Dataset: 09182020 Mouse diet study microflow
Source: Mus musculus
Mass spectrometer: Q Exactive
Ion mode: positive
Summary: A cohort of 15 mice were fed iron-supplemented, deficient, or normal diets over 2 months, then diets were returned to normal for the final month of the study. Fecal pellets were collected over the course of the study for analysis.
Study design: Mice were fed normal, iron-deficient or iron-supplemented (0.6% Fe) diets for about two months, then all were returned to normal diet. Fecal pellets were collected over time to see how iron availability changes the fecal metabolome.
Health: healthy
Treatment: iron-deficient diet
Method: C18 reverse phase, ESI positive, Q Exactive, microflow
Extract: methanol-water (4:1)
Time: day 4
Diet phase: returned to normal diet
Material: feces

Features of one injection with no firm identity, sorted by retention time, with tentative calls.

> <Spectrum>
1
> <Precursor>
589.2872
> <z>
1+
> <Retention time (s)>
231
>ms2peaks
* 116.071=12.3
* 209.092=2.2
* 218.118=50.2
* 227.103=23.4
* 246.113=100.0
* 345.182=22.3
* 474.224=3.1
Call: Tentative composition C29H41N4O9+.
Peak assignments: 116.071: C5H10NO2+; 218.118: C13H16NO2+; 227.103: C10H15N2O4+; 246.113: C14H16NO3+; 345.182: C19H25N2O4+

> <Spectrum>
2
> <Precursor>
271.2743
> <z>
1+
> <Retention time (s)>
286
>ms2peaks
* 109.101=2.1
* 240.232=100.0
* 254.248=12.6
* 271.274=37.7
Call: [M+H]+ of C16H34N2O; a weak lead is N-[3-(methylamino)propyl]dodecanamide, CCCCCCCCCCCC(=O)NCCCNC or something close to it.
Peak assignments: 240.232: C15H30NO+ (CH5N lost); 254.248: C16H32NO+ (NH3 lost); 271.274: C16H35N2O+ (precursor)
Structure candidates for C16H34N2O [M+H]+, most likely first: N-[3-(methylamino)propyl]dodecanamide, CCCCCCCCCCCC(=O)NCCCNC 0.67; other 0.33

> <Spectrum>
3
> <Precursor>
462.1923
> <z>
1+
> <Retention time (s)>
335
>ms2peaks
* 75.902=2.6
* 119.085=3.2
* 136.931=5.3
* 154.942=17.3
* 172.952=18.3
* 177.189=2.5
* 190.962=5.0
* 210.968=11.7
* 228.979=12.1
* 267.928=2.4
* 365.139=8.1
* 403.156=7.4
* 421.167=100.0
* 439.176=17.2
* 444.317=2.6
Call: Candidate ion formulas, none certain: C22H33NNaO6S+ (score 0.21, explains 64%). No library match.

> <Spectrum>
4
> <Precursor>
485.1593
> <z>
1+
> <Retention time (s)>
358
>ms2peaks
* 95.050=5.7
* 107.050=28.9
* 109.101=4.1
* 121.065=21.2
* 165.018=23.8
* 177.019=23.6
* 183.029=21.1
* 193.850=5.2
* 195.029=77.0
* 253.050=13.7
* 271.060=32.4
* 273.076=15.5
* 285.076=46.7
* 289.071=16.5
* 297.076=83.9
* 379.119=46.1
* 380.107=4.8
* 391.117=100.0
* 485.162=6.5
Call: C29H25O7+; most likely C29H24O7 as [M+H]+. No structure assigned. Class: Diarylheptanoids.
Peak assignments: 95.050: C6H7O+; 107.050: C7H7O+; 109.101: C8H13+; 121.065: C8H9O+; 165.018: C8H5O4+; 177.019: C9H5O4+; 183.029: C8H7O5+; 195.029: C9H7O5+; 253.050: C15H9O4+; 271.060: C15H11O5+; 273.076: C15H13O5+; 285.076: C16H13O5+; 289.071: C15H13O6+; 297.076: C17H13O5+; 379.119: C22H19O6+; 485.162: C29H25O7+ (precursor)

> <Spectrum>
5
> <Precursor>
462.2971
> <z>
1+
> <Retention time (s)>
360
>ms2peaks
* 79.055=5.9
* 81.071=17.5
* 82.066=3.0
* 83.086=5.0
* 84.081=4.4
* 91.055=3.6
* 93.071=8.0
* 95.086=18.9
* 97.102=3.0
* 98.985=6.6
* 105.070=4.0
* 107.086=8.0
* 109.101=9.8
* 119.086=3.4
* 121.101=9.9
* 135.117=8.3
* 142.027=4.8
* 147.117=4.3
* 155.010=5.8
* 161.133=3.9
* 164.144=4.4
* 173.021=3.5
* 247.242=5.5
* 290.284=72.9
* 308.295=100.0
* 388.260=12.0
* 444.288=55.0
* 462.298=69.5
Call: Probably LPE O-18:3, C23H44NO6P, as [M+H]+.
Peak assignments: 79.055: C6H7+; 81.071: C6H9+; 83.086: C6H11+; 84.081: C5H10N+; 93.071: C7H9+; 95.086: C7H11+; 98.985: H4O4P+; 105.070: C8H9+; 107.086: C8H11+; 109.101: C8H13+; 121.101: C9H13+; 135.117: C10H15+; 142.027: C2H9NO4P+; 147.117: C11H15+; 155.010: C3H8O5P+; 164.144: C11H18N+; 247.242: C18H31+; 290.284: C20H36N+; 308.295: C20H38NO+; 444.288: C23H43NO5P+ (H2O lost); 462.298: C23H45NO6P+ (precursor)

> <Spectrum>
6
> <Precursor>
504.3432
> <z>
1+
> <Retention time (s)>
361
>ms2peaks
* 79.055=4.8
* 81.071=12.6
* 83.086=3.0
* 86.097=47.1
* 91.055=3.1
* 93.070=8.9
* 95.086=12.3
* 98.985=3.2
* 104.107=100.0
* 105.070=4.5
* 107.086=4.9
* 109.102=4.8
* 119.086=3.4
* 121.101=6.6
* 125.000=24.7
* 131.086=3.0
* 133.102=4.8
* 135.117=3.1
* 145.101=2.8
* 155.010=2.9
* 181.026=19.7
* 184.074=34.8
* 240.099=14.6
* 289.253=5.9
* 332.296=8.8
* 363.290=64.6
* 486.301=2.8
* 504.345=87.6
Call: C26H51NO6P+; most likely C26H50NO6P as [M+H]+. No structure assigned. Class: Glycerophospholipids.
Peak assignments: 79.055: C6H7+; 81.071: C6H9+; 86.097: C5H12N+; 93.070: C7H9+; 95.086: C7H11+; 104.107: C5H14NO+; 105.070: C8H9+; 107.086: C8H11+; 109.102: C8H13+; 121.101: C9H13+; 125.000: C2H6O4P+; 133.102: C10H13+; 181.026: C5H10O5P+; 184.074: C5H15NO4P+; 240.099: C8H19NO5P+; 289.253: C20H33O+; 332.296: C22H38NO+; 363.290: C23H39O3+; 504.345: C26H51NO6P+ (precursor)

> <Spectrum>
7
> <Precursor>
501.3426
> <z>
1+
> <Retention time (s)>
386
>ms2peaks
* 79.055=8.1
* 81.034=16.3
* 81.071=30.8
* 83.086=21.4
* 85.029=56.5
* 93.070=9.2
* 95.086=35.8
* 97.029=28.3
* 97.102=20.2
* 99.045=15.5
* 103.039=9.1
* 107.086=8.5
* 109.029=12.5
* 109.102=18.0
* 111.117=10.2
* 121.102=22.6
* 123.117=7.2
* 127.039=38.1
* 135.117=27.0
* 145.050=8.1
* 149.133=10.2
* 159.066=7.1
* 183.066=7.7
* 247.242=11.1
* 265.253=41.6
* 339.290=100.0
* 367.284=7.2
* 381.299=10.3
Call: Mass differences fit C6H10O5 to 339.290. Candidate ion formulas, none certain: C27H49O8+ (score 0.65, explains 82%). If right, neutral C27H48O8, [M+H]+. Under C27H49O8+: fragments: 367.284 C22H39O4+, 339.290 C21H39O3+, 265.253 C18H33O+, 247.242 C18H31+, 183.066 C9H11O4+, 159.066 C7H11O4+, 149.133 C11H17+, 145.050 C6H9O4+, 135.117 C10H15+, 127.039 C6H7O3+, 123.117 C9H15+, 121.102 C9H13+, 111.117 C8H15+, 109.102 C8H13+, 109.029 C6H5O2+, 107.086 C8H11+, 103.039 C4H7O3+, 99.045 C5H7O2+, 97.102 C7H13+, 97.029 C5H5O2+, 95.086 C7H11+, 93.070 C7H9+, 85.029 C4H5O2+, 83.086 C6H11+, 81.071 C6H9+, 81.034 C5H5O+, 79.055 C6H7+. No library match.

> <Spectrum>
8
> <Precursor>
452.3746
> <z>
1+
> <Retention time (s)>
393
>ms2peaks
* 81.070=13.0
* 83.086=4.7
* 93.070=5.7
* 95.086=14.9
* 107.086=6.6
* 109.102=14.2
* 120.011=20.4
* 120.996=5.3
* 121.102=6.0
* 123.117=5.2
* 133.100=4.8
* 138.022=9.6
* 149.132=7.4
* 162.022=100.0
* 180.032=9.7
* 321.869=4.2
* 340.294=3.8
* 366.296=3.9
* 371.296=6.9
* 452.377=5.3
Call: By mass alone: 123.117 C9H15+, 121.102 C9H13+, 109.102 C8H13+, 107.086 C8H11+, 95.086 C7H11+, 93.070 C7H9+, 81.070 C6H9+. No confident formula. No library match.

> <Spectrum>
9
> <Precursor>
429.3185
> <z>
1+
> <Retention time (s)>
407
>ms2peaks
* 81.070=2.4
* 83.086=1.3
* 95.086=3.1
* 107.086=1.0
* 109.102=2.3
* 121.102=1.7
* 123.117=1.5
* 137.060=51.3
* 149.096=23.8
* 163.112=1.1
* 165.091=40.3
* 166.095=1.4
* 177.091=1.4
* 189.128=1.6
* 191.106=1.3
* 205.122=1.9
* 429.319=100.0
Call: By mass alone: 149.096 C10H13O+, 95.086 C7H11+. No confident formula. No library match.

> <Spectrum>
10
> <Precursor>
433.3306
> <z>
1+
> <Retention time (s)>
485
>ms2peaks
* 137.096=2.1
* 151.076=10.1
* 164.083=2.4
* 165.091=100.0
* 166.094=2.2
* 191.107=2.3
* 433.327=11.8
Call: C27H45O4+; most likely C27H44O4 as [M+H]+. No structure assigned.
Peak assignments: 151.076: C9H11O2+; 165.091: C10H13O2+
Structure candidates for C27H44O4 [M+H]+, most likely first: Cc1c(C)c2c(c(C)c1O)CCC(C)(CCCC(C)CCCC(C)CCCC(=O)O)O2 0.44; Cc1c(C)c2c(c(C)c1OCCC(=O)O)CCC(C)(CCCC(C)CCCC(C)C)O2 0.05; CC(=O)Oc1c(C)c(C)c2c(c1C)CCC(C)(CCCCCCCCCCCCO)O2 0.04; Cc1cc(O)cc2c1OC(C)(CCCC(C)CCCC(C)CCCC(C)C(=O)O)CC2 0.04; other 0.43
